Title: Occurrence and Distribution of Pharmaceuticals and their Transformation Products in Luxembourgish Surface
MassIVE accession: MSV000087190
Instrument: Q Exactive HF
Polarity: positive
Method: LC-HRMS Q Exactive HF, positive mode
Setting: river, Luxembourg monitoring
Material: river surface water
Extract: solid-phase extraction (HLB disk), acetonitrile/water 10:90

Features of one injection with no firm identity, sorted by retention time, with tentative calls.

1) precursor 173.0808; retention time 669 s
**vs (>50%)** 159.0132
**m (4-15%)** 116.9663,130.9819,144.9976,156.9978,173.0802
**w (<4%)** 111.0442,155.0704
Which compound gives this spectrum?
Ion formula probably C8H13O4+. Possibly formed in the source. Much of the strong signal is not assigned to this ion.

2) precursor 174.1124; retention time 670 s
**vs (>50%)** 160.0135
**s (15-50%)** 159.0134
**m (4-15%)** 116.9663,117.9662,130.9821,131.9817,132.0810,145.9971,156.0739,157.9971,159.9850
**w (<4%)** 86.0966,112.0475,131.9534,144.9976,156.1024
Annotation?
Ion formula probably C8H16NO3+. This ion alone may not settle the call. Much of the strong signal is not assigned to this ion.

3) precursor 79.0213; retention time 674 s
**vs (>50%)** 63.9979,79.0213 [C2H7OS+ (precursor)]
**s (15-50%)** 61.0109 [C2H5S+ loss of H2O]
**m (4-15%)** 62.0187
**w (<4%)** 62.9901
What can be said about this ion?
Dimethyl sulfoxide, C[S+](C)[O-]; C2H6OS, [M+H]+. No standard was run. Estimated probability 0.90.
Ranked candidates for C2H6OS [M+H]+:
  Dimethyl sulfoxide, C[S+](C)[O-]: 90%
  none of these: 10%

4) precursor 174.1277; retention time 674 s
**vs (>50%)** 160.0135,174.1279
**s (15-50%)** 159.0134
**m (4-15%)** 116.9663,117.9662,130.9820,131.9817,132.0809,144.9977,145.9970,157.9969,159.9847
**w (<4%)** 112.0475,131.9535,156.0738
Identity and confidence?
Ion formula probably C12H16N+. This spectrum alone may not be enough to confirm it. Much of the strong signal is not assigned to this ion.

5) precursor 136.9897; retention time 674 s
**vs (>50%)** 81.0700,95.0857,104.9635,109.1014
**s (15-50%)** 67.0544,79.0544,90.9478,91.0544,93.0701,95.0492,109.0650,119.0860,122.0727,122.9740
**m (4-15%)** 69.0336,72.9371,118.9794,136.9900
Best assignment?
Precursor loses H2O to 118.9794, CH4O to 104.9635, C2H6O to 90.9478.

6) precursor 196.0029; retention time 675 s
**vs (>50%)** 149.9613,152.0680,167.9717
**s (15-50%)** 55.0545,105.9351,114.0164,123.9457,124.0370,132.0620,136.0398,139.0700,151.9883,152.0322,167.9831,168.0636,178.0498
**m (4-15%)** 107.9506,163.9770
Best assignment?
Likely iron adduct ion: FeC4H12O5+. Estimated probability 0.97.

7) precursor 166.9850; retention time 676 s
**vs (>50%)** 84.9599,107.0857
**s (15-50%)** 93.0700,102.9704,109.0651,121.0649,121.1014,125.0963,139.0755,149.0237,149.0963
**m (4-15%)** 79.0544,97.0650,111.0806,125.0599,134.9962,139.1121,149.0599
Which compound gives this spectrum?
Not annotated.

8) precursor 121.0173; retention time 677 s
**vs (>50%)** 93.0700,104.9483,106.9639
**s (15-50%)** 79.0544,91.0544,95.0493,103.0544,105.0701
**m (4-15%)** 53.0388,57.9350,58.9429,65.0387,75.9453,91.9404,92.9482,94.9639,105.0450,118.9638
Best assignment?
No annotation.

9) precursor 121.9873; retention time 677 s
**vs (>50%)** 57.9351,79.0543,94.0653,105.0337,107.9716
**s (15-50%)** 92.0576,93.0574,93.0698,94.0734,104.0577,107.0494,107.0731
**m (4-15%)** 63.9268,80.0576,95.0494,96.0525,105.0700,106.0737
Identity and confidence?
No confident match or formula.

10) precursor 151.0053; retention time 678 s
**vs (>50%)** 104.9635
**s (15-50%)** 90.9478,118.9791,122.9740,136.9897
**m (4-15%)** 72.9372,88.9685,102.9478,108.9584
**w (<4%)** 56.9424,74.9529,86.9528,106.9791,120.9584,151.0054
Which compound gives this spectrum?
Likely inorganic or metal-containing ion. Estimated probability 0.80.

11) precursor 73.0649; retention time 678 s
**vs (>50%)** 55.0545 [C4H7+ loss of H2O],73.0649 [C4H9O+ (precursor)]
**m (4-15%)** 53.0025,58.0415
**w (<4%)** 53.0389
What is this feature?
Ion C4H9O+, likely [M+H]+ of C4H8O; structure open. Estimated probability 0.95.
Ranked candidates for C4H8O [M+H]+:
  Butanone, CCC(C)=O: 47%
  2-methylpropanal, CC(C)C=O: 11%
  none of these: 42%

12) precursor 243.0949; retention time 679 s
**vs (>50%)** 180.0632 [C7H9F3NO+ loss of CH5NO2]
**s (15-50%)** 197.0898 [C7H12F3N2O+ loss of CH2O2]
**m (4-15%)** 243.0950 [C8H14F3N2O3+ (precursor)]
**w (<4%)** 105.0337
Identity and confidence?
[M+H]+ of C8H13F3N2O3; best candidate, uncertain: N(6)-trifluoroacetyl-lysine, NC(CCCCNC(=O)C(F)(F)F)C(=O)O. Estimated probability 0.64.
Ranked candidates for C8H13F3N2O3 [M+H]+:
  N(6)-trifluoroacetyl-lysine, NC(CCCCNC(=O)C(F)(F)F)C(=O)O: 64%
  none of these: 36%

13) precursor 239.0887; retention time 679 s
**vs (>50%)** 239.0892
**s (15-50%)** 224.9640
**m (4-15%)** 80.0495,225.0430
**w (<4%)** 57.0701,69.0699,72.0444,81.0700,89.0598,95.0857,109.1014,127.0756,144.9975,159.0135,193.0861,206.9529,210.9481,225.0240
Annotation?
Ion formula probably C10H16NaO5+. This spectrum alone may not be enough to confirm it.

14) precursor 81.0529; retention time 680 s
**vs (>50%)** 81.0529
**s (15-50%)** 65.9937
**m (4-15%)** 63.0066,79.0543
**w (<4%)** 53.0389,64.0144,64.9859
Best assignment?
Ion formula probably C5H6N+. What was isolated is the M+1 isotope of that ion.

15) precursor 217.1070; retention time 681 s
**vs (>50%)** 155.0704 [C8H11O3+ loss of C2H6O2],217.1062 [C10H17O5+ (precursor)]
**s (15-50%)** 111.0442 [C6H7O2+],173.0811 [C8H13O4+ loss of C2H4O]
**m (4-15%)** 83.0492 [C5H7O+],83.0856 [C6H11+],85.0649 [C5H9O+],101.0599 [C5H9O2+],129.0547 [C6H9O3+ loss of C4H8O2],199.0966 [C10H15O4+ loss of H2O]
**w (<4%)** 55.0545,87.0443,89.0234,89.0598,111.0805,127.0755
What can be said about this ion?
Tentatively Lactone G (AA-DEG), O=C1CCCCC(=O)OCCOCCO1 or a related isomer (C10H16O5, [M+H]+). Estimated probability 0.62.
Ranked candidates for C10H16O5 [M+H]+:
  Lactone G (AA-DEG), O=C1CCCCC(=O)OCCOCCO1: 47%
  none of these: 53%

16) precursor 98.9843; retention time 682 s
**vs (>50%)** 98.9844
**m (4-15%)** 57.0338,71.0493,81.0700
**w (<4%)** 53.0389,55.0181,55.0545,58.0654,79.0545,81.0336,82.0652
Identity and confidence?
Not annotated.

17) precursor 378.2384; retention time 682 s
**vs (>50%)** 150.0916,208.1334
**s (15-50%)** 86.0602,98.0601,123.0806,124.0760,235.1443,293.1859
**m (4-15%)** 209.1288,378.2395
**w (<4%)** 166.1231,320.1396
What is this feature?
Ranked ion formulas (unconfirmed): C20H32N3O4+, score 0.55. Top candidate: [M+H]+ of C20H31N3O4. Under C20H32N3O4+: main product ions: 293.1859 C16H25N2O3+, 235.1443 C13H19N2O2+, 209.1288 C11H17N2O2+, 208.1334 C12H18NO2+, 150.0916 C9H12NO+, 124.0760 C7H10NO+, 123.0806 C8H11O+, 98.0601 C5H8NO+, 86.0602 C4H8NO+.

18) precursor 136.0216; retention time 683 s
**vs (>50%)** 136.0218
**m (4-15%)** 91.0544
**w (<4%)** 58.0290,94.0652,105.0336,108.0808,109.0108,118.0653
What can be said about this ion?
Ion formula probably C7H6NS+.

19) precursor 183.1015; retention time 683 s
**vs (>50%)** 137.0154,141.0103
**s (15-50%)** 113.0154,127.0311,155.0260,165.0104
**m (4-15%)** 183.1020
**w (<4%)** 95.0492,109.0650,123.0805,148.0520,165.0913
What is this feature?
Ion C10H15O3+, likely [M+H]+ of C10H14O3; structure open. Much of the strong signal is not assigned to this ion.

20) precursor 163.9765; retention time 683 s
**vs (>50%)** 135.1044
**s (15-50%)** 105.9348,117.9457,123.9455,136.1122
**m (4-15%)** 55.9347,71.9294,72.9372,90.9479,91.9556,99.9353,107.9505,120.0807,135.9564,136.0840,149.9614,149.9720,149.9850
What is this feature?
Likely inorganic or metal-containing ion. This scan alone may not settle the call. Estimated probability 0.78.

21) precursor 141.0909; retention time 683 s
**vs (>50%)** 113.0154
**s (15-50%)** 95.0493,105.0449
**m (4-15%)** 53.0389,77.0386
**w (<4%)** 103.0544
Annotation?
Ion C8H13O2+, likely [M+H]+ of C8H12O2; structure open. Much of the strong signal is not assigned to this ion.

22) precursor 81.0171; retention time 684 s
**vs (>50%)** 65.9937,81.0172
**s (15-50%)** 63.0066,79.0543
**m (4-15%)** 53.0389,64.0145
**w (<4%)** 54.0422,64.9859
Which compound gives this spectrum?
Precursor loses H2O to 63.0066.

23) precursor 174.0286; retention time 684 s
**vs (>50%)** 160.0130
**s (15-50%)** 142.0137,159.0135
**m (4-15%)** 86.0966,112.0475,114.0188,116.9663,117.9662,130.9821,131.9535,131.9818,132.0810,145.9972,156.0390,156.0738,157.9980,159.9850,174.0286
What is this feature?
Precursor loses C2H4 to 145.9972. Low-mass fragments fit 142.0137 C5H4NO4+, 114.0188 C4H4NO3+.

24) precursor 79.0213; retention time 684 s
**vs (>50%)** 63.9979,79.0213 [C2H7OS+ (precursor)]
**s (15-50%)** 61.0109 [C2H5S+ loss of H2O]
**m (4-15%)** 62.0187
**w (<4%)** 62.9901
What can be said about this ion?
Dimethyl sulfoxide, C[S+](C)[O-]; C2H6OS, [M+H]+. No standard was run. Estimated probability 0.90.
Ranked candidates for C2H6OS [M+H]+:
  Dimethyl sulfoxide, C[S+](C)[O-]: 90%
  none of these: 10%

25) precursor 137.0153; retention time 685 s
**vs (>50%)** 102.0465 [C8H6+•],137.0153 [C8H6Cl+ (precursor)]
**s (15-50%)** 129.0448
**m (4-15%)** 91.0543,119.0493
**w (<4%)** 101.0387
Identity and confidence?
Ion formula probably C8H6Cl+. Estimated probability 0.50.
